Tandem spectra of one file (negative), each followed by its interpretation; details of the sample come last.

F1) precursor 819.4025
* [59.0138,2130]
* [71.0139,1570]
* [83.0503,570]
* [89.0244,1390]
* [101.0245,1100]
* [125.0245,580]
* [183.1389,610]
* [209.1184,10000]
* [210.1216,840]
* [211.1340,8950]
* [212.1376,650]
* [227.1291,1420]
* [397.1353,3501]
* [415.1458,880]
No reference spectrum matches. Formula: undetermined. Fragments with one fitting formula: 125.0245 C6H5O3-, 101.0245 C4H5O3-, 89.0244 C3H5O3-, 83.0503 C5H7O-, 71.0139 C3H3O2-, 59.0138 C2H3O2-. Energy setting: 27.5.

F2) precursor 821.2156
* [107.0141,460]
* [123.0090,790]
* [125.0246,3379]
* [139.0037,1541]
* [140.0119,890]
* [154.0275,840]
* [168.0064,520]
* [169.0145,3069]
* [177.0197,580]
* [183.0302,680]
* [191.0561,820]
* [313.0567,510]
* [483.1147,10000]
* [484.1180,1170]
Tentative composition C37H41O21-. Confidence 0.63. Energy setting: 27.5.
Annotated peaks: m/z 483.1147 C21H23O13-; m/z 313.0567 C13H13O9-; m/z 191.0561 C7H11O6-; m/z 183.0302 C8H7O5-; m/z 177.0197 C9H5O4-; m/z 169.0145 C7H5O5-; m/z 125.0246 C6H5O3-

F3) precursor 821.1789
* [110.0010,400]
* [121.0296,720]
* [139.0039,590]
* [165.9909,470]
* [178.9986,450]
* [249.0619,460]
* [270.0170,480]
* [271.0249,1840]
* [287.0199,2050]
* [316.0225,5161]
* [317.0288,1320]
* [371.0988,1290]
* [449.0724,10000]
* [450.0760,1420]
Tentative composition C36H37O22-. Confidence 0.64. Energy setting: 27.5.
Annotated peaks: m/z 449.0724 C20H17O12-; m/z 371.0988 C16H19O10-; m/z 316.0225 C15H8O8-•; m/z 249.0619 C9H13O8-; m/z 121.0296 C7H5O2-

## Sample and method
Study organism: Callistemon rigidus
MS platform: Q Exactive
Dataset: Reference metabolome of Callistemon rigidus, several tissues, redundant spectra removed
